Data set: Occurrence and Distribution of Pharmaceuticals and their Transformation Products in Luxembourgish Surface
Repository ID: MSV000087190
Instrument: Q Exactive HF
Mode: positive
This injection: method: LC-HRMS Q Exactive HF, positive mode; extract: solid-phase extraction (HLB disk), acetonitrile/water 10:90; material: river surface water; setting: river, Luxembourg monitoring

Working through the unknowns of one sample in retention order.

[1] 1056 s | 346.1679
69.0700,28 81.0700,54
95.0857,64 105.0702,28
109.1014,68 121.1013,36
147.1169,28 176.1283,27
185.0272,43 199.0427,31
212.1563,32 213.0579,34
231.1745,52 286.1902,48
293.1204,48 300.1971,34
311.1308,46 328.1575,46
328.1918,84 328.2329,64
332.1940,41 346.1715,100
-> Precursor loses H2O to 328.1575, H2O + NH3 to 311.1308. Small ions: 147.1169 C11H15+, 121.1013 C9H13+, 109.1014 C8H13+, 105.0702 C8H9+, 95.0857 C7H11+, 81.0700 C6H9+, 69.0700 C5H9+. No formula scored well. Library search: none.

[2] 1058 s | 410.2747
57.0337,20[C3H5O+] 59.0494,54[C3H7O+]
81.0701,11[C6H9+] 83.0857,13[C6H11+]
87.0442,8[C4H7O2+] 87.0805,8[C5H11O+]
89.0599,20[C4H9O2+] 95.0858,11[C7H11+]
97.1015,18[C7H13+] 103.0392,18[C4H7O3+]
115.0756,7[C6H11O2+] 117.0548,100[C5H9O3+]
117.0912,7[C6H13O2+] 125.0964,72[C8H13O+]
143.1069,76[C8H15O2+] 149.1326,8[C11H17+]
163.0971,11[C7H15O4+] 167.1436,11[C11H19O+]
183.1384,8[C11H19O2+] 211.1700,10[C13H23O2+]
351.1975,17 392.1862,8
-> Ion C19H40NO8+, likely [M+NH4]+ of C19H36O8; structure open.

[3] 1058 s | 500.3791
57.0338,11[C3H5O+] 59.0494,100[C3H7O+]
99.0806,3 101.0962,2
115.0756,6[C6H11O2+] 117.0912,31[C6H13O2+]
175.1331,5[C9H19O3+]
-> [M+NH4]+ of C24H50O9, probably PPG (8), CC(O)COC(C)COC(C)COC(C)COC(C)COC(C)COC(C)COC(C)CO. Class: Organooxygen compounds.
Possible structures for C24H50O9 [M+NH4]+ (probability): PPG (8), CC(O)COC(C)COC(C)COC(C)COC(C)COC(C)COC(C)COC(C)CO 0.72; CC(O)COC(C)COC(C)COC(C)COCC(C)OCC(C)OCC(C)OCC(C)O 0.06; none of these 0.22

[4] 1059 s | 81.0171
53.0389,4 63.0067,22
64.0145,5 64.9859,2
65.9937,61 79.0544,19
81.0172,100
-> Precursor loses H2O to 63.0067. No formula scored well. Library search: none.

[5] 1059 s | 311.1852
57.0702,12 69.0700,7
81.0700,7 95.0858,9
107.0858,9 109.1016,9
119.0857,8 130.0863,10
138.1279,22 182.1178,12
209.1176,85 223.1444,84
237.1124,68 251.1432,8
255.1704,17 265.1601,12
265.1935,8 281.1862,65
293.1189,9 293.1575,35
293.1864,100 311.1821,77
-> Tentative composition C17H27O5+. This scan alone may not settle the call.

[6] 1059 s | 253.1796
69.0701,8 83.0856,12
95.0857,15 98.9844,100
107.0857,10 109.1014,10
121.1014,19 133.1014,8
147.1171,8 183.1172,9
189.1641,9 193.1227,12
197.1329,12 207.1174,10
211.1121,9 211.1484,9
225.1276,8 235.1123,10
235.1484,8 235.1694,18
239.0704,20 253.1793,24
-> Composition C15H25O3+; not identified further. This scan alone may not settle the call.

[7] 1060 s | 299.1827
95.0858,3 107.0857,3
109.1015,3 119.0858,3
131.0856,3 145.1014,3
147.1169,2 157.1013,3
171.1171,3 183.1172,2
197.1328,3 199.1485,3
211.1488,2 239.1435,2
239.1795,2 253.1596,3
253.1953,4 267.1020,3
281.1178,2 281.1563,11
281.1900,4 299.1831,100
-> Small ions: 171.1171 C13H15+, 157.1013 C12H13+, 147.1169 C11H15+, 145.1014 C11H13+, 131.0856 C10H11+, 119.0858 C9H11+, 109.1015 C8H13+, 107.0857 C8H11+, 95.0858 C7H11+. No formula scored well. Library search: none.

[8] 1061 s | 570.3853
57.0337,3 59.0494,80[C3H7O+]
97.0650,3 103.0756,22[C5H11O2+]
115.0755,15[C6H11O2+] 117.0912,7[C6H13O2+]
131.0705,100[C6H11O3+]
-> Tentative composition C27H56NO11+.

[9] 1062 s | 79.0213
61.0108,21[C2H5S+] 62.0187,5
62.9901,2 63.9979,64
79.0213,100[C2H7OS+ precursor]
-> Dimethyl sulfoxide, C[S+](C)[O-]; C2H6OS, [M+H]+. No standard was run.
Possible structures for C2H6OS [M+H]+ (probability): Dimethyl sulfoxide, C[S+](C)[O-] 0.90; none of these 0.10

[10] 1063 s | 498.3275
57.0338,4[C3H5O+] 59.0494,16[C3H7O+]
69.0700,79[C5H9+] 87.0806,8[C5H11O+]
89.0599,4[C4H9O2+] 97.0650,4
103.0392,6[C4H7O3+] 115.0755,100[C6H11O2+]
117.0548,12[C5H9O3+] 117.0911,5[C6H13O2+]
125.0965,2 129.0911,3
133.0861,15[C6H13O3+] 143.1072,2
147.1017,8[C7H15O3+] 155.1069,27[C9H15O2+]
167.1432,2 173.1175,23[C9H17O3+]
211.1697,3 213.1488,2
-> Tentative composition C23H48NO10+.

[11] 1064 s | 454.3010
57.0338,13[C3H5O+] 59.0494,73[C3H7O+]
69.0701,23[C5H9+] 83.0857,24[C6H11+]
89.0599,27[C4H9O2+] 97.1015,18[C7H13+]
101.0599,10[C5H9O2+] 103.0392,100[C4H7O3+]
111.0806,14[C7H11O+] 115.0756,22[C6H11O2+]
117.0548,73[C5H9O3+] 117.0911,20[C6H13O2+]
125.0963,46[C8H13O+] 129.0913,71[C7H13O2+]
133.0861,21[C6H13O3+] 143.1069,65[C8H15O2+]
149.1327,9[C11H17+] 161.0811,10[C7H13O4+]
167.1434,9[C11H19O+] 183.1386,15[C11H19O2+]
207.1301,9 211.1696,18[C13H23O2+]
-> Ion C21H44NO9+, likely [M+NH4]+ of C21H40O9; structure open.

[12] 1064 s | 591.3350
447.2932,23[C21H44NaO8+] 519.3148,100
591.3345,71[C27H52NaO12+ precursor]
-> Tentative composition C27H52NaO12+.

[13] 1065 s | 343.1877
55.0545,45[C4H7+] 57.0702,100[C4H9+]
81.0699,8[C6H9+] 83.0857,42[C6H11+]
89.0598,10[C4H9O2+] 95.0858,12[C7H11+]
98.9844,49[H4O4P+] 101.0963,42[C6H13O+]
109.1015,10[C8H13+] 125.0001,20[C2H6O4P+]
143.0106,51[C2H8O5P+] 159.1172,10[C12H15+]
173.0788,14 199.0733,10[C6H16O5P+]
243.0995,12[C8H20O6P+] 283.1709,11
297.1842,10[C13H30O5P+] 311.1638,12[C13H28O6P+]
325.1801,18 325.2161,15
329.1773,9 343.1879,62[C14H32O7P+ precursor]
-> Ion C14H32O7P+, likely [M+H]+ of C14H31O7P; structure open.
Possible structures for C14H31O7P [M+H]+ (probability): bis(2-butoxyethyl) 2-hydroxyethyl phosphate, CCCCOCCOP(=O)(OCCO)OCCOCCCC 0.19; CCCCOCCOCCOP(=O)(O)OCCOCCCC (in silico) 0.05; none of these 0.76

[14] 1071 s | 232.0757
105.0336,36[C7H5O+] 177.0700,3[C14H9+]
195.0806,1 203.0732,3
204.0810,29[C15H10N+] 205.0761,1
222.0915,5 232.0758,100[C16H10NO+ precursor]
-> [M+H-H2O]+ of C16H11NO2, probably 2-Cyano-3,3-diphenylacrylic acid, N#CC(C(=O)O)=C(c1ccccc1)c1ccccc1. Class: Benzene and substituted derivatives.
Possible structures for C16H11NO2 [M+H-H2O]+ (probability): 2-Cyano-3,3-diphenylacrylic acid, N#CC(C(=O)O)=C(c1ccccc1)c1ccccc1 0.80; none of these 0.20

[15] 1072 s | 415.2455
55.0545,68[C4H7+] 57.0702,84[C4H9+]
59.0493,11[C3H7O+] 69.0700,12[C5H9+]
71.0493,21[C4H7O+] 73.0649,12[C4H9O+]
81.0700,19[C6H9+] 83.0857,49[C6H11+]
95.0858,16[C7H11+] 98.9843,29[H4O4P+]
101.0963,78[C6H13O+] 109.1014,14[C8H13+]
121.1012,14[C9H13+] 125.0000,18[C2H6O4P+]
133.1014,12[C10H13+] 143.0106,100[C2H8O5P+]
147.1172,10[C11H15+] 197.0577,13[C6H14O5P+]
199.0733,60[C6H16O5P+] 243.0993,46[C8H20O6P+]
297.1468,12[C12H26O6P+] 343.2106,11
-> Ion C18H40O8P+, likely [M+H]+ of C18H39O8P; structure open. Class: Organic phosphoric acids and derivatives.
Possible structures for C18H39O8P [M+H]+ (probability): bis(2-butoxyethyl) 2-(3-hydroxybutoxy)ethyl phosphate, CCCCOCCOP(=O)(OCCOCCCC)OCCOCCC(C)O 0.24; bis(2-butoxyethyl) 2-(4-hydroxybutoxy)ethyl phosphate, CCCCOCCOP(=O)(OCCOCCCC)OCCOCCCCO 0.11; bis(2-butoxyethyl) 2-(2-hydroxybutoxy)ethyl phosphate, CCCCOCCOP(=O)(OCCOCCCC)OCCOCC(O)CC (in silico) 0.04; none of these 0.61

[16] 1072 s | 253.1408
57.0702,5[C4H9+] 69.0701,6[C5H9+]
81.0700,7[C6H9+] 95.0857,9[C7H11+]
98.9844,29 109.1014,9[C8H13+]
111.0418,40[C4H8NaO2+] 121.1012,9[C9H13+]
155.1069,5[C9H15O2+] 165.0889,24[C8H14NaO2+]
183.1173,7 197.1327,9
207.1170,6 211.1122,7
211.1487,7 225.1277,9
235.1123,6 235.1482,7
235.1695,11 239.0712,6
239.0815,7 253.1414,100[C12H22NaO4+ precursor]
-> [M+Na]+ of C12H22O4; a weak lead is 3-butanoyloxyoctanoic acid, CCCCCC(CC(=O)O)OC(=O)CCC or something close to it.
Possible structures for C12H22O4 [M+Na]+ (probability): 3-butanoyloxyoctanoic acid, CCCCCC(CC(=O)O)OC(=O)CCC 0.43; none of these 0.57

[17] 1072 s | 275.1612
95.0857,12[C7H11+] 107.0858,8[C8H11+]
109.1015,9[C8H13+] 119.0858,9[C9H11+]
121.1014,9[C9H13+] 145.1014,11[C11H13+]
147.1171,8[C11H15+] 159.1172,10[C12H15+]
161.0964,14[C11H13O+] 173.0964,8[C12H13O+]
173.1328,10[C13H17+] 215.1797,10
229.1592,9 229.1957,9
230.1543,14 243.1383,10
248.1647,43 257.1173,10
257.1534,13 257.1653,16
257.1898,17 275.1623,100[C15H24NaO3+ precursor]
-> Tentative composition C15H24NaO3+. Another ion of the same compound would help confirm this.

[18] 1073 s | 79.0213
61.0109,21[C2H5S+] 62.0187,5
62.9901,2 63.9979,64
79.0213,100[C2H7OS+ precursor]
-> Dimethyl sulfoxide, C[S+](C)[O-]; C2H6OS, [M+H]+. No standard was run.
Possible structures for C2H6OS [M+H]+ (probability): Dimethyl sulfoxide, C[S+](C)[O-] 0.90; none of these 0.10

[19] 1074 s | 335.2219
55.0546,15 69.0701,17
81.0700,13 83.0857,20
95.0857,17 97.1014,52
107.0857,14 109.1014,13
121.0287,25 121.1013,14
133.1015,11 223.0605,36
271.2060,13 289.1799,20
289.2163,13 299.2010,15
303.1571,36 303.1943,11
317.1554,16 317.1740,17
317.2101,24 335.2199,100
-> Precursor loses 2 H2O to 299.2010, CH2O2 to 289.2163, C2H6O to 289.1799, CH2O2 + H2O to 271.2060. Small ions: 133.1015 C10H13+, 121.1013 C9H13+, 109.1014 C8H13+, 107.0857 C8H11+, 97.1014 C7H13+, 95.0857 C7H11+, 83.0857 C6H11+, 81.0700 C6H9+, 69.0701 C5H9+, 55.0546 C4H7+. No formula scored well. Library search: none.

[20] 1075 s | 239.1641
81.0700,24[C6H9+] 95.0857,34[C7H11+]
109.1015,33[C8H13+] 161.1326,27[C12H17+]
169.1015,33[C13H13+] 175.1484,28[C13H19+]
179.1433,37[C12H19O+] 183.1173,50
193.1017,22 193.1590,23[C13H21O+]
195.1171,37 197.0964,25
197.1328,57 203.1436,22[C14H19O+]
211.1122,38 211.1483,23
221.0713,22 221.0971,27
221.1328,40 221.1539,45[C14H21O2+]
225.0548,49 239.1643,100[C14H23O3+ precursor]
-> Tentative composition C14H23O3+.
Possible structures for C14H22O3 [M+H]+ (probability): CC1(C)CC2C(=O)CC(O)C3OC3(C)CCC21 0.06; 3-dec-4-enyloxolane-2,5-dione, CCCCCC=CCCCC1CC(=O)OC1=O 0.04; none of these 0.90

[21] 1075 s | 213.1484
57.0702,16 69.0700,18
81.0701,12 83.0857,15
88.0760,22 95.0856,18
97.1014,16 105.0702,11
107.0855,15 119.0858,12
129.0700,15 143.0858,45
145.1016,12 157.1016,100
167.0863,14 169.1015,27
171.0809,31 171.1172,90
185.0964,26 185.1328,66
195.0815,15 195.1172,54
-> Tentative composition C12H21O3+.

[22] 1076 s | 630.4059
57.0338,3 59.0494,91[C3H7O+]
85.0650,3 87.0442,10[C4H7O2+]
89.0599,10[C4H9O2+] 101.0599,3
103.0756,19[C5H11O2+] 115.0756,3
117.0548,38[C5H9O3+] 117.0912,11[C6H13O2+]
129.0913,3 131.0705,100[C6H11O3+]
133.0862,6[C6H13O3+] 143.1067,2
175.1333,3 189.1124,3
-> Ion C29H60NO13+, likely [M+NH4]+ of C29H56O13; structure open.
